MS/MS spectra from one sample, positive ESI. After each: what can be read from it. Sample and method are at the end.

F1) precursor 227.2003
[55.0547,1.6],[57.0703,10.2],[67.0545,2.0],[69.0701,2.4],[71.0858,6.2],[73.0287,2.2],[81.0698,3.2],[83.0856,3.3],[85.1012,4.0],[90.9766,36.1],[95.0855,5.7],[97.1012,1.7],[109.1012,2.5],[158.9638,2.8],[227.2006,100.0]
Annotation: Composition C14H27O2+; not identified further. Retention 7.2 min.

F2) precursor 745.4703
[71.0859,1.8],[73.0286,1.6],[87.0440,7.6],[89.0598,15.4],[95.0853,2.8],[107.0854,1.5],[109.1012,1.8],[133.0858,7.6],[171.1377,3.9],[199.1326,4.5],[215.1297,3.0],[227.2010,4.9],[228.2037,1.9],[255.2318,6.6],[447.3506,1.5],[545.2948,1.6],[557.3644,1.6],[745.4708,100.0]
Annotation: Ion C37H70NaO13+, likely [M+Na]+ of C37H70O13; structure open. This ion alone may not settle the call. Retention 7.3 min.
Peak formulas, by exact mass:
- 71.0859 C5H11+
- 73.0286 C3H5O2+
- 87.0440 C4H7O2+
- 89.0598 C4H9O2+
- 95.0853 C7H11+
- 107.0854 C8H11+
- 109.1012 C8H13+
- 171.1377 C10H19O2+
- 199.1326 C11H19O3+
- 227.2010 C14H27O2+
- 255.2318 C16H31O2+
- 545.2948 C25H46NaO11+
- 557.3644 C28H54NaO9+ (loss of C9H16O4)
- 745.4708 C37H70NaO13+ (precursor)

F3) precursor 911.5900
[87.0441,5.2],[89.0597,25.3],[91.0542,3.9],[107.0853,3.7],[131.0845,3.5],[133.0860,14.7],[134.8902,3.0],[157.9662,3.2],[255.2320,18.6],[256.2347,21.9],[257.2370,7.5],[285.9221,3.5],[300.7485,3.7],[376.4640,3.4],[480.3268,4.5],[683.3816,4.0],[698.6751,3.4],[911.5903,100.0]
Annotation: Likely CCCCCCCCCCCCCC(=O)OCCOCCOCCOCCOCCOCCOCCOCCOCCOCCOCCOCCOCCOCCOCCO or a close isomer (C44H88O17, [M+Na]+). Likely class: Fatty Acyls. This ion alone may not settle the call. Retention 7.1 min.
Peak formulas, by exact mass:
- 87.0441 C4H7O2+
- 89.0597 C4H9O2+
- 91.0542 C7H7+
- 107.0853 C8H11+
- 255.2320 C16H31O2+
- 683.3816 C30H60NaO15+
- 911.5903 C44H88NaO17+ (precursor)

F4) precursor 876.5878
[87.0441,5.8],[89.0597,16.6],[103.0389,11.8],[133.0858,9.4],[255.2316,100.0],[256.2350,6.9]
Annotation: Fragments with one fitting formula: 103.0389 C4H7O3+, 89.0597 C4H9O2+, 87.0441 C4H7O2+. Possible markers: 89.0597 (polyethylene glycol unit). No formula scored well. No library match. Retention 7.2 min.

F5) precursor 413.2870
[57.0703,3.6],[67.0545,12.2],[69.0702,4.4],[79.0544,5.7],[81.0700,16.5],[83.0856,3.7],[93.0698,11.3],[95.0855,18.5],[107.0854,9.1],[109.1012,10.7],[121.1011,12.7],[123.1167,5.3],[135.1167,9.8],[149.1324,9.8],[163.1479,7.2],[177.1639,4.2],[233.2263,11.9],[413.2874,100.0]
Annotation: Fragments with one fitting formula: 163.1479 C12H19+, 149.1324 C11H17+, 135.1167 C10H15+, 123.1167 C9H15+, 121.1011 C9H13+, 109.1012 C8H13+, 107.0854 C8H11+, 95.0855 C7H11+, 93.0698 C7H9+, 83.0856 C6H11+, 81.0700 C6H9+, 79.0544 C6H7+, 69.0702 C5H9+, 67.0545 C5H7+, 57.0703 C4H9+. No formula scored well. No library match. Retention 7.2 min.

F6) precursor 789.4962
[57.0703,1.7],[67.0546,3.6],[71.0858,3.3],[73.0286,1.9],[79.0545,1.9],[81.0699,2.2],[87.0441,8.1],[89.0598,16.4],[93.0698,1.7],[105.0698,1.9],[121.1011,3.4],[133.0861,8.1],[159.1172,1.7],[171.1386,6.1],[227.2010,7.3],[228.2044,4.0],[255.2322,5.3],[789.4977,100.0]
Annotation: Ion C39H74NaO14+, likely [M+Na]+ of C39H74O14; structure open. This ion alone may not settle the call. Retention 7.3 min.
Peak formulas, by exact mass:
- 57.0703 C4H9+
- 67.0546 C5H7+
- 71.0858 C5H11+
- 73.0286 C3H5O2+
- 79.0545 C6H7+
- 81.0699 C6H9+
- 87.0441 C4H7O2+
- 89.0598 C4H9O2+
- 93.0698 C7H9+
- 105.0698 C8H9+
- 121.1011 C9H13+
- 159.1172 C12H15+
- 171.1386 C10H19O2+
- 227.2010 C14H27O2+
- 255.2322 C16H31O2+
- 789.4977 C39H74NaO14+ (precursor)

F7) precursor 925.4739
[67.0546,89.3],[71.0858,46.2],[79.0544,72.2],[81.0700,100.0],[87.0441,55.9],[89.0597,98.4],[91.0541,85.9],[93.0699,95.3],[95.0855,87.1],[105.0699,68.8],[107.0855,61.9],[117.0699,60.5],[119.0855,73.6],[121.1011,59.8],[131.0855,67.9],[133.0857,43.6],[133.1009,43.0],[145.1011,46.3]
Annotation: Fragments with one fitting formula: 145.1011 C11H13+, 131.0855 C10H11+, 121.1011 C9H13+, 119.0855 C9H11+, 117.0699 C9H9+, 107.0855 C8H11+, 105.0699 C8H9+, 95.0855 C7H11+, 93.0699 C7H9+, 91.0541 C7H7+, 89.0597 C4H9O2+, 87.0441 C4H7O2+, 81.0700 C6H9+, 79.0544 C6H7+, 71.0858 C5H11+, 67.0546 C5H7+. Possible markers: 91.0541 (benzyl or tropylium), 89.0597 (polyethylene glycol unit). No formula scored well. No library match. Retention 7.3 min.

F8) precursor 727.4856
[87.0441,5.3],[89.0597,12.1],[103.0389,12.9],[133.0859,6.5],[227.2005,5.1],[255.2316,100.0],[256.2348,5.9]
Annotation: Ion formula probably C36H71O14+. Retention 7.2 min.
Peak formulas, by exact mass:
- 87.0441 C4H7O2+
- 89.0597 C4H9O2+
- 103.0389 C4H7O3+
- 227.2005 C14H27O2+
- 255.2316 C16H31O2+

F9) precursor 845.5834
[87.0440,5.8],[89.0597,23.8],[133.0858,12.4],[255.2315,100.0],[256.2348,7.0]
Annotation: Tentatively CCCCCCCCCCCCCC(=O)OCCOCCOCCOCCOCCOCCOCCOCCOCCOCCOCCOCCOCCOCCO or a related isomer (C42H84O16, [M+H]+). Retention 7.2 min.
Peak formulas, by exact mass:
- 87.0440 C4H7O2+
- 89.0597 C4H9O2+
- 255.2315 C16H31O2+
Ranked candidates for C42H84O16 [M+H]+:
- CCCCCCCCCCCCCC(=O)OCCOCCOCCOCCOCCOCCOCCOCCOCCOCCOCCOCCOCCOCCO, p=0.60
- none of these, p=0.40

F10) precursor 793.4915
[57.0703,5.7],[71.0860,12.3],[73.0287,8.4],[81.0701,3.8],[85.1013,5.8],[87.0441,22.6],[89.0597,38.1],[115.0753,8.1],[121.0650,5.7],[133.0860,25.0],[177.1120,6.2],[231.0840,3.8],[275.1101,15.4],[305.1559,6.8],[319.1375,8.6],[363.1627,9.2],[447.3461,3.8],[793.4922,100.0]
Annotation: Ion C38H74NaO15+, likely [M+Na]+ of C38H74O15; structure open. This ion alone may not settle the call. Retention 7.2 min.
Peak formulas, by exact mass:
- 57.0703 C4H9+
- 71.0860 C5H11+
- 73.0287 C3H5O2+
- 81.0701 C6H9+
- 85.1013 C6H13+
- 87.0441 C4H7O2+
- 89.0597 C4H9O2+
- 115.0753 C6H11O2+
- 121.0650 C8H9O+
- 177.1120 C8H17O4+
- 231.0840 C8H16NaO6+
- 275.1101 C10H20NaO7+
- 305.1559 C12H26NaO7+
- 363.1627 C14H28NaO9+
- 447.3461 C26H48NaO4+
- 793.4922 C38H74NaO15+ (precursor)

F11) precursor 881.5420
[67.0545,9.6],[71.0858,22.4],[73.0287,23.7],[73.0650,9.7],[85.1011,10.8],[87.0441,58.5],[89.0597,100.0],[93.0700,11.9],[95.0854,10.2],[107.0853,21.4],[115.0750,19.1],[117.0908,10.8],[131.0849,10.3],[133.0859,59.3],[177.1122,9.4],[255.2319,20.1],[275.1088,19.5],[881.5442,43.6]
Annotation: Fragments with one fitting formula: 131.0849 C10H11+, 107.0853 C8H11+, 95.0854 C7H11+, 93.0700 C7H9+, 89.0597 C4H9O2+, 87.0441 C4H7O2+, 85.1011 C6H13+, 73.0650 C4H9O+, 73.0287 C3H5O2+, 71.0858 C5H11+, 67.0545 C5H7+. Possible markers: 89.0597 (polyethylene glycol unit). No formula scored well. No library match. Retention 7.2 min.

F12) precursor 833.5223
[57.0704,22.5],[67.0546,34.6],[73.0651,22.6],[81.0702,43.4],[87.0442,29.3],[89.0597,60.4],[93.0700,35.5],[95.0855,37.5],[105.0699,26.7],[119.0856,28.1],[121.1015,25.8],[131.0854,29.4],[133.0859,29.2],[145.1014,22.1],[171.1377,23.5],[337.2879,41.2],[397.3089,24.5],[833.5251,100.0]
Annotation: Ion C41H78NaO15+, likely [M+Na]+ of C41H78O15; structure open. This ion alone may not settle the call. Retention 7.3 min.
Peak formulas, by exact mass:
- 57.0704 C4H9+
- 67.0546 C5H7+
- 73.0651 C4H9O+
- 81.0702 C6H9+
- 87.0442 C4H7O2+
- 89.0597 C4H9O2+
- 93.0700 C7H9+
- 95.0855 C7H11+
- 105.0699 C8H9+
- 119.0856 C9H11+
- 121.1015 C9H13+
- 131.0854 C10H11+
- 145.1014 C11H13+
- 171.1377 C10H19O2+
- 833.5251 C41H78NaO15+ (precursor)

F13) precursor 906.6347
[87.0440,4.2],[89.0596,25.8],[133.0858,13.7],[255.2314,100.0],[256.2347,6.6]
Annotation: Likely CCCCCCCCCCCCCC(=O)OCCOCCOCCOCCOCCOCCOCCOCCOCCOCCOCCOCCOCCOCCOCCO or a close isomer (C44H88O17, [M+NH4]+). Likely class: Fatty Acyls. Retention 7.1 min.
Peak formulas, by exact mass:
- 87.0440 C4H7O2+
- 89.0596 C4H9O2+
- 255.2314 C16H31O2+
Ranked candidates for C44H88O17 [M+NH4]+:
- CCCCCCCCCCCCCC(=O)OCCOCCOCCOCCOCCOCCOCCOCCOCCOCCOCCOCCOCCOCCOCCO, p=0.77
- none of these, p=0.23

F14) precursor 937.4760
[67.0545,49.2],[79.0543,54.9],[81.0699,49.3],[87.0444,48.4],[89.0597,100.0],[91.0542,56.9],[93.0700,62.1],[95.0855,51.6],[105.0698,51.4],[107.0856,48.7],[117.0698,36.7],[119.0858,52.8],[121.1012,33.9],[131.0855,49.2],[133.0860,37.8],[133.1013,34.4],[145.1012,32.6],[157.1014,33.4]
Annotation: Fragments with one fitting formula: 157.1014 C12H13+, 145.1012 C11H13+, 131.0855 C10H11+, 121.1012 C9H13+, 119.0858 C9H11+, 117.0698 C9H9+, 107.0856 C8H11+, 105.0698 C8H9+, 95.0855 C7H11+, 93.0700 C7H9+, 91.0542 C7H7+, 89.0597 C4H9O2+, 87.0444 C4H7O2+, 81.0699 C6H9+, 79.0543 C6H7+, 67.0545 C5H7+. Possible markers: 91.0542 (benzyl or tropylium), 89.0597 (polyethylene glycol unit). No formula scored well. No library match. Retention 7.3 min.

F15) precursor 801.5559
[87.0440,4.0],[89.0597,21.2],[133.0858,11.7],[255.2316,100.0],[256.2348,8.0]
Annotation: Likely CCCCCCCCCCCCCC(=O)OCCOCCOCCOCCOCCOCCOCCOCCOCCOCCOCCOCCOCCO or a close isomer (C40H80O15, [M+H]+). Retention 7.2 min.
Peak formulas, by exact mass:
- 87.0440 C4H7O2+
- 89.0597 C4H9O2+
- 255.2316 C16H31O2+
Ranked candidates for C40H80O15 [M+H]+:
- CCCCCCCCCCCCCC(=O)OCCOCCOCCOCCOCCOCCOCCOCCOCCOCCOCCOCCOCCO, p=0.75
- none of these, p=0.25

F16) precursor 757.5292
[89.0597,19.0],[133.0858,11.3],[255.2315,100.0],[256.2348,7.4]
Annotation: Likely CCCCCCCCCCCCCC(=O)OCCOCCOCCOCCOCCOCCOCCOCCOCCOCCOCCOCCO or a close isomer (C38H76O14, [M+H]+). Retention 7.2 min.
Peak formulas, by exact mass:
- 89.0597 C4H9O2+
- 255.2315 C16H31O2+
Ranked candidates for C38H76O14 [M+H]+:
- CCCCCCCCCCCCCC(=O)OCCOCCOCCOCCOCCOCCOCCOCCOCCOCCOCCOCCO, p=0.73
- none of these, p=0.27

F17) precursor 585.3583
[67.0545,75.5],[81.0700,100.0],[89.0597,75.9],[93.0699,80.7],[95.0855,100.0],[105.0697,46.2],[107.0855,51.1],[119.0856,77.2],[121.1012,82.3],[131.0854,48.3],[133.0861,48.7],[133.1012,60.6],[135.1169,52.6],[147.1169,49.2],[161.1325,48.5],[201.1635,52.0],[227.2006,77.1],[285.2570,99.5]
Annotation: Fragments with one fitting formula: 161.1325 C12H17+, 147.1169 C11H15+, 135.1169 C10H15+, 131.0854 C10H11+, 121.1012 C9H13+, 119.0856 C9H11+, 107.0855 C8H11+, 105.0697 C8H9+, 95.0855 C7H11+, 93.0699 C7H9+, 89.0597 C4H9O2+, 81.0700 C6H9+, 67.0545 C5H7+. Possible markers: 89.0597 (polyethylene glycol unit). No formula scored well. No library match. Retention 7.2 min.

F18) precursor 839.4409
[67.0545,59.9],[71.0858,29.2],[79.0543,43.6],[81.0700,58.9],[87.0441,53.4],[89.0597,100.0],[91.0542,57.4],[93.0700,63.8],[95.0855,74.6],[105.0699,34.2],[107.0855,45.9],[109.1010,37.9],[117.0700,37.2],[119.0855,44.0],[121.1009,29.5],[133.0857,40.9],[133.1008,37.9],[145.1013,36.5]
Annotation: Fragments with one fitting formula: 145.1013 C11H13+, 121.1009 C9H13+, 119.0855 C9H11+, 117.0700 C9H9+, 109.1010 C8H13+, 107.0855 C8H11+, 105.0699 C8H9+, 95.0855 C7H11+, 93.0700 C7H9+, 91.0542 C7H7+, 89.0597 C4H9O2+, 87.0441 C4H7O2+, 81.0700 C6H9+, 79.0543 C6H7+, 71.0858 C5H11+, 67.0545 C5H7+. Possible markers: 91.0542 (benzyl or tropylium), 89.0597 (polyethylene glycol unit). No formula scored well. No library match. Retention 7.3 min.

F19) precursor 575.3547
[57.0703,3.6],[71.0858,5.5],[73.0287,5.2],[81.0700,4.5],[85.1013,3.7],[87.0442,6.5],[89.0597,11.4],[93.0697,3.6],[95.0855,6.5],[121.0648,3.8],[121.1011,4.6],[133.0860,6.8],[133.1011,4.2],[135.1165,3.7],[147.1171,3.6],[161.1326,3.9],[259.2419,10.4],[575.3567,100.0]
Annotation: Fragments with one fitting formula: 161.1326 C12H17+, 147.1171 C11H15+, 135.1165 C10H15+, 121.1011 C9H13+, 121.0648 C8H9O+, 95.0855 C7H11+, 93.0697 C7H9+, 89.0597 C4H9O2+, 87.0442 C4H7O2+, 85.1013 C6H13+, 81.0700 C6H9+, 73.0287 C3H5O2+, 71.0858 C5H11+, 57.0703 C4H9+. Possible markers: 89.0597 (polyethylene glycol unit). Formula candidates: C33H51O8+, score 0.20; C28H51N2O10+, score 0.15. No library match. Retention 7.3 min.

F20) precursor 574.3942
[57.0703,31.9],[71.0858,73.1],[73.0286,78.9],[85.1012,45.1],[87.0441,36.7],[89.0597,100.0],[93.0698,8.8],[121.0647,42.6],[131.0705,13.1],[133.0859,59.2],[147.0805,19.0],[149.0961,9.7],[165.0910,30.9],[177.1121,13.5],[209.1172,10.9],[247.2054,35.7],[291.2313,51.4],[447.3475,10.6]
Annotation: Tentatively CCCCCCCCCc1ccc(OCCOCCOCCOCCOCCOCCOCCC(=O)O)cc1 or a related isomer (C30H52O9, [M+NH4]+). Retention 7.2 min.
Peak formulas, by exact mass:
- 57.0703 C4H9+
- 71.0858 C5H11+
- 73.0286 C3H5O2+
- 85.1012 C6H13+
- 87.0441 C4H7O2+
- 89.0597 C4H9O2+
- 93.0698 C7H9+
- 121.0647 C8H9O+
- 131.0705 C6H11O3+
- 147.0805 C10H11O+
- 149.0961 C10H13O+
- 165.0910 C10H13O2+
- 177.1121 C8H17O4+
- 209.1172 C12H17O3+
- 247.2054 C17H27O+
- 291.2313 C19H31O2+
- 447.3475 C28H47O4+ (loss of C2H9NO5)
Ranked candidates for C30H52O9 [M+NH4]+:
- CCCCCCCCCc1ccc(OCCOCCOCCOCCOCCOCCOCCC(=O)O)cc1, p=0.21
- CCCCCCCCCc1ccc(OCCOCCOCCOCCOCCOCCOCCOC=O)cc1 (in silico), p=0.05
- none of these, p=0.74

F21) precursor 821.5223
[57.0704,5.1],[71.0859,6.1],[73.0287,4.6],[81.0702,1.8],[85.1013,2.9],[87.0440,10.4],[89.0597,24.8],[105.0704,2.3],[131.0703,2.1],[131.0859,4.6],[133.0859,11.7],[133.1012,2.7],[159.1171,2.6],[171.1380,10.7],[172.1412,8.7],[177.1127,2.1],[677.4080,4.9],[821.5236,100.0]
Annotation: Tentatively CCCCCCCC(=O)OCCOCCOCCOCCOCCOCCOCCOCCOCCOCCOCCOCCOC(=O)CCCCCCC or a related isomer (C40H78O15, [M+Na]+). This ion alone may not settle the call. Retention 7.3 min.
Peak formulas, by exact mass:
- 57.0704 C4H9+
- 71.0859 C5H11+
- 73.0287 C3H5O2+
- 81.0702 C6H9+
- 85.1013 C6H13+
- 87.0440 C4H7O2+
- 89.0597 C4H9O2+
- 105.0704 C8H9+
- 131.0703 C6H11O3+
- 131.0859 C10H11+
- 159.1171 C12H15+
- 171.1380 C10H19O2+
- 177.1127 C8H17O4+
- 677.4080 C32H62NaO13+ (loss of C8H16O2)
- 821.5236 C40H78NaO15+ (precursor)

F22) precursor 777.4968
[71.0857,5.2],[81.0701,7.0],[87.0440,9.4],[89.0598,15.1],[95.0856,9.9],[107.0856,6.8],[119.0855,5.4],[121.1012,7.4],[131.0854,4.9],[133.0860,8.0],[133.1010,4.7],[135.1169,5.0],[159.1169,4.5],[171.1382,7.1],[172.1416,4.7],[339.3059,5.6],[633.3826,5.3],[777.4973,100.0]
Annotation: Ion formula probably C38H74NaO14+. This ion alone may not settle the call. Retention 7.4 min.
Peak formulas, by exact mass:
- 71.0857 C5H11+
- 81.0701 C6H9+
- 87.0440 C4H7O2+
- 89.0598 C4H9O2+
- 95.0856 C7H11+
- 107.0856 C8H11+
- 119.0855 C9H11+
- 121.1012 C9H13+
- 131.0854 C10H11+
- 135.1169 C10H15+
- 159.1169 C12H15+
- 171.1382 C10H19O2+
- 339.3059 C25H39+
- 633.3826 C30H58NaO12+ (loss of C8H16O2)
- 777.4973 C38H74NaO14+ (precursor)

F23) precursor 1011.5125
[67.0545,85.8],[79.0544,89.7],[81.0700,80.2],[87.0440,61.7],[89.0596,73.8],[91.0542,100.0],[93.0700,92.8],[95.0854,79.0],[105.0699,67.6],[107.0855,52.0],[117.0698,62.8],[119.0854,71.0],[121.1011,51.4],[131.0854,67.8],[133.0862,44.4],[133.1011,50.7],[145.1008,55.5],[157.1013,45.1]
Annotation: Ion C49H80NaO20+, likely [M+Na]+ of C49H80O20; structure open. This ion alone may not settle the call. Retention 7.4 min.
Peak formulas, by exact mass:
- 67.0545 C5H7+
- 79.0544 C6H7+
- 81.0700 C6H9+
- 87.0440 C4H7O2+
- 89.0596 C4H9O2+
- 91.0542 C7H7+
- 93.0700 C7H9+
- 95.0854 C7H11+
- 105.0699 C8H9+
- 107.0855 C8H11+
- 117.0698 C9H9+
- 119.0854 C9H11+
- 121.1011 C9H13+
- 131.0854 C10H11+
- 145.1008 C11H13+
- 157.1013 C12H13+

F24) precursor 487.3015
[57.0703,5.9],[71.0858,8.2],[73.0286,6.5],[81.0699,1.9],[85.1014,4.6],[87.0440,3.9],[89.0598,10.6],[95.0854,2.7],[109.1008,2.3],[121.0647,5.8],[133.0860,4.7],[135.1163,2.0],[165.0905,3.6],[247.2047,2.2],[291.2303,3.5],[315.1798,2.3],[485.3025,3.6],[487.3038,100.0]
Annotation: Fragments with one fitting formula: 135.1163 C10H15+, 121.0647 C8H9O+, 109.1008 C8H13+, 95.0854 C7H11+, 89.0598 C4H9O2+, 87.0440 C4H7O2+, 85.1014 C6H13+, 81.0699 C6H9+, 73.0286 C3H5O2+, 71.0858 C5H11+, 57.0703 C4H9+. Possible markers: 89.0598 (polyethylene glycol unit). Formula candidates: C24H43N2O8+, score 0.23. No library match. Retention 7.3 min.

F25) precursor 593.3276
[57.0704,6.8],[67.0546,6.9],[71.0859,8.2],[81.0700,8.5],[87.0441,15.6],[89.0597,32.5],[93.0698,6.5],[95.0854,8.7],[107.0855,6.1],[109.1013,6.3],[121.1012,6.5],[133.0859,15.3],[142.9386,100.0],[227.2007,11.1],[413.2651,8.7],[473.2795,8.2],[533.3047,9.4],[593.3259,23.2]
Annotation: Fragments with one fitting formula: 121.1012 C9H13+, 109.1013 C8H13+, 107.0855 C8H11+, 95.0854 C7H11+, 93.0698 C7H9+, 89.0597 C4H9O2+, 87.0441 C4H7O2+, 81.0700 C6H9+, 71.0859 C5H11+, 67.0546 C5H7+, 57.0704 C4H9+. Possible markers: 89.0597 (polyethylene glycol unit). No formula scored well. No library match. Retention 7.4 min.

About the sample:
Sample origin: Homo sapiens
MS platform: Q Exactive
Study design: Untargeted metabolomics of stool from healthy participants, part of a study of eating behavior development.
Material: stool
Method: C18 RP-UHPLC, Q Exactive, positive mode
Extract: ethanol-water (9:1)
Clinical group: healthy
Study: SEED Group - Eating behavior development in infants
